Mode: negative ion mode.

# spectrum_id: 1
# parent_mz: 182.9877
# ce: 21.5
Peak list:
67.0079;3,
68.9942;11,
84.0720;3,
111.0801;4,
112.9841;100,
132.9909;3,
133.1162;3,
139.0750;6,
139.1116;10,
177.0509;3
Likely inorganic or metal-containing ion. A better scan would help confirm this. Estimated probability 0.78. Elutes at 16.3 min.

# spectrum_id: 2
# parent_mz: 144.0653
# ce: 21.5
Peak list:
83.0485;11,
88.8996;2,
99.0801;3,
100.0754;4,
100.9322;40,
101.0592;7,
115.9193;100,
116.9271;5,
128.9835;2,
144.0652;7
Likely inorganic or metal-containing ion. Estimated probability 0.80. Elutes at 16.3 min.

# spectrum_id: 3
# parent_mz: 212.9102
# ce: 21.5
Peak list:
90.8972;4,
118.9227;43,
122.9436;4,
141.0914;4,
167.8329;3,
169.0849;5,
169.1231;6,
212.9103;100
Likely inorganic or metal-containing ion. A better scan would help confirm this. Estimated probability 0.78. Elutes at 16.3 min.

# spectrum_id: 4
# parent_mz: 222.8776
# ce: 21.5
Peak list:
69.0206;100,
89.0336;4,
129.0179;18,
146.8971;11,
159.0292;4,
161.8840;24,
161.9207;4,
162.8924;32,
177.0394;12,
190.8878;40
Likely inorganic or metal-containing ion. Estimated probability 0.80. Elutes at 16.3 min.

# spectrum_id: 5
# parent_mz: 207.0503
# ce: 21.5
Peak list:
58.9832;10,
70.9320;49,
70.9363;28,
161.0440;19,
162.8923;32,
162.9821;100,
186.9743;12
Likely inorganic or metal-containing ion. A better scan would help confirm this. Estimated probability 0.78. The spectrum may be mixed. Elutes at 16.3 min.

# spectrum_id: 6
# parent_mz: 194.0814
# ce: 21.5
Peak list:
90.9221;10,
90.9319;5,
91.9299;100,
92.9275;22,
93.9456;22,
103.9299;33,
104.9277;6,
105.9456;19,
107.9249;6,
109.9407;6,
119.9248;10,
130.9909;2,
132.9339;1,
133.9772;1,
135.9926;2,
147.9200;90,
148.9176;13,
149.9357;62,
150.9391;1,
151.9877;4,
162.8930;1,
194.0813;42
Likely inorganic or metal-containing ion. Estimated probability 0.80. The spectrum may be mixed. Elutes at 16.3 min.

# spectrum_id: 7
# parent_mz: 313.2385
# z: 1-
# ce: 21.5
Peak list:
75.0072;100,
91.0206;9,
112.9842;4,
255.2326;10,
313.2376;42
Ion C18H33O4-, likely [M-H]- of C18H34O4; structure open. Some main peaks are unassigned, so the spectrum may be mixed. Elutes at 16.4 min.

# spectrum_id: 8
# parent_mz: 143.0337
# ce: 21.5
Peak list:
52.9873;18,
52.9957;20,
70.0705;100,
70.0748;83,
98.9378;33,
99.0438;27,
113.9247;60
Likely inorganic or metal-containing ion. A better scan would help confirm this. Estimated probability 0.78. The spectrum may be mixed. Elutes at 16.4 min.

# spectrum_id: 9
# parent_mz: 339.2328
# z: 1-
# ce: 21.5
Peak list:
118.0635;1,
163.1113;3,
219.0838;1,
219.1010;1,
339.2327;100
Ion formula probably C23H31O2-. Elutes at 16.4 min.

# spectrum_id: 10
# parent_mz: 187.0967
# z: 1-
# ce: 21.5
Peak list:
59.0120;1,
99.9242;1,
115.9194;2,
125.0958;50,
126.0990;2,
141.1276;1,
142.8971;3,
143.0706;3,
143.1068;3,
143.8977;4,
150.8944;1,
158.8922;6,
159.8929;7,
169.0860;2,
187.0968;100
Likely inorganic or metal-containing ion. A better scan would help confirm this. Estimated probability 0.78. Elutes at 16.4 min.

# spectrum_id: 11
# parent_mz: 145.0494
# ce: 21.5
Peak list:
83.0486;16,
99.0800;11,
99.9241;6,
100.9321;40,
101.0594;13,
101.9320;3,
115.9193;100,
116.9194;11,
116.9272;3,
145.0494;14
Likely inorganic or metal-containing ion. Estimated probability 0.80. The spectrum may be mixed. Elutes at 16.4 min.

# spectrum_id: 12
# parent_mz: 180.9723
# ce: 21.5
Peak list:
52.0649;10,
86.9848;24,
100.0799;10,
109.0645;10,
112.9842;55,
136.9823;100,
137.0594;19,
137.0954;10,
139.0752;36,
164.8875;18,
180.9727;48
Likely inorganic or metal-containing ion. Estimated probability 0.80. The spectrum may be mixed. Elutes at 16.4 min.

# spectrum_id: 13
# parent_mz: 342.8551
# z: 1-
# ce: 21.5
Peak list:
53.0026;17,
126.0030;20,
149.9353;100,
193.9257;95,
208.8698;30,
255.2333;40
Likely inorganic or metal-containing ion. A better scan would help confirm this. Estimated probability 0.78. Elutes at 16.4 min.

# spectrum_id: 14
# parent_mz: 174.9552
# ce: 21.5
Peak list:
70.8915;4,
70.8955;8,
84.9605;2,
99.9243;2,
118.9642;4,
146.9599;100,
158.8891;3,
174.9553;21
Likely inorganic or metal-containing ion. A better scan would help confirm this. Estimated probability 0.78. Elutes at 16.4 min.

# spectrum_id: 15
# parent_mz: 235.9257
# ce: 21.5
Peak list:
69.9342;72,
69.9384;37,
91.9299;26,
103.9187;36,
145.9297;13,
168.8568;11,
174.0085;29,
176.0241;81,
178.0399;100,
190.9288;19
Likely inorganic or metal-containing ion. Estimated probability 0.80. Elutes at 16.4 min.

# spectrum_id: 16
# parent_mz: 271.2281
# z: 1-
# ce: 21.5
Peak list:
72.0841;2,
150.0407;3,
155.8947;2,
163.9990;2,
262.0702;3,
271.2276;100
Ion formula probably C16H31O3-. A better scan would help confirm this. Elutes at 16.4 min.

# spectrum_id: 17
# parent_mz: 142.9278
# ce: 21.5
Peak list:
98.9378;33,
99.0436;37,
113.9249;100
Likely inorganic or metal-containing ion. Estimated probability 0.80. The spectrum may be mixed. Elutes at 16.4 min.

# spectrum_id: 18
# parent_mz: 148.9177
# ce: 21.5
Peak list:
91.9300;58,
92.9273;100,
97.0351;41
Likely inorganic or metal-containing ion. A better scan would help confirm this. Estimated probability 0.78. Elutes at 16.4 min.

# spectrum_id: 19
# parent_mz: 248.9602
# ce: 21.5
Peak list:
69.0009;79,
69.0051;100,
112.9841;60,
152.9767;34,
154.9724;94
Likely inorganic or metal-containing ion. Estimated probability 0.80. Elutes at 16.4 min.

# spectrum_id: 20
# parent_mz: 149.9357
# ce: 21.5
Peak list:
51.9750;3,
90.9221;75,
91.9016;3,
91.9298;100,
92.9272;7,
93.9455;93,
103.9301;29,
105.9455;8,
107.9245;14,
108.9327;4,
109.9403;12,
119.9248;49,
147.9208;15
Likely inorganic or metal-containing ion. Estimated probability 0.80. Elutes at 16.4 min.

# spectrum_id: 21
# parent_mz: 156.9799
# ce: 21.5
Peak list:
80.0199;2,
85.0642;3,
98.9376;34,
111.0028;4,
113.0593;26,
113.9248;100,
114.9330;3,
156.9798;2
Likely inorganic or metal-containing ion. Estimated probability 0.80. Elutes at 16.4 min.

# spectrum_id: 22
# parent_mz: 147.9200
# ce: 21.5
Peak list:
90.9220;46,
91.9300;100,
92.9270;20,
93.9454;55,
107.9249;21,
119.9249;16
Likely inorganic or metal-containing ion. Estimated probability 0.80. Elutes at 16.4 min.

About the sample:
Sample origin: Solanum lycopersicum
MS platform: Thermo Q Exactive Plus Orbitrap
Study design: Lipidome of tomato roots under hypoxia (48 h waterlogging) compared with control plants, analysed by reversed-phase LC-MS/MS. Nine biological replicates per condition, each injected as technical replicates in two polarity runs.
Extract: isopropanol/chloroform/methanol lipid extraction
Method: C30 reversed phase, negative mode
Material: roots
Strain: Moneymaker
Treatment: hypoxia (48 h waterlogging)
Project: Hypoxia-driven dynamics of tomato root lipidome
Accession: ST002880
